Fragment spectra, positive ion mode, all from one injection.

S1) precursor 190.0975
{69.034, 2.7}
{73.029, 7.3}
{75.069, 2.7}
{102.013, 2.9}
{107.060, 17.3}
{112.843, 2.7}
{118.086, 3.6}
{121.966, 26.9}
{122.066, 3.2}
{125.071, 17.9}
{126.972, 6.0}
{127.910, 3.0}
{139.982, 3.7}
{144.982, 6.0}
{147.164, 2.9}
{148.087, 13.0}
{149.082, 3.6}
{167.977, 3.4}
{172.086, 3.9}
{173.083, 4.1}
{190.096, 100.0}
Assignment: Composition C10H12N3O+; not identified further. A better scan would help confirm this. Observed at 6.1 min.

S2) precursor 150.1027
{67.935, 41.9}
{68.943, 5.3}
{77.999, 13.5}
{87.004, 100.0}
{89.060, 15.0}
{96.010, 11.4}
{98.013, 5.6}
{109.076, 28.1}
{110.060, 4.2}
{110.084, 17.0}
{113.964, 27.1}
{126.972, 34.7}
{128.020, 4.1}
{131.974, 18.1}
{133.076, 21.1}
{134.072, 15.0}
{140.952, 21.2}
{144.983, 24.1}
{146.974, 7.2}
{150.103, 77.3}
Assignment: Best ion formula, uncertain: C8H12N3+. This ion alone may not settle the call. Some main peaks are unassigned, so the spectrum may be mixed. Observed at 6.1 min.

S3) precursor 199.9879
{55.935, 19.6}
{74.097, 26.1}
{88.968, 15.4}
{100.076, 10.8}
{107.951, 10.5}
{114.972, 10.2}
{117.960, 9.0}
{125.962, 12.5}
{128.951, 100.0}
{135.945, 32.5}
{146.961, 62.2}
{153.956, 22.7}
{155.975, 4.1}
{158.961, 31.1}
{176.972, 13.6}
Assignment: Reads as inorganic or metal-containing ion. Observed at 6.1 min.

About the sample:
MS platform: Q Exactive
Study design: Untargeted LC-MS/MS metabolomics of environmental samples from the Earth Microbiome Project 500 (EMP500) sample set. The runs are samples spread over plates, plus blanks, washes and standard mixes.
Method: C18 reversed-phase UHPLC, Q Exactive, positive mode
Run type: blank
Dataset: EMP 500 Metabolomics
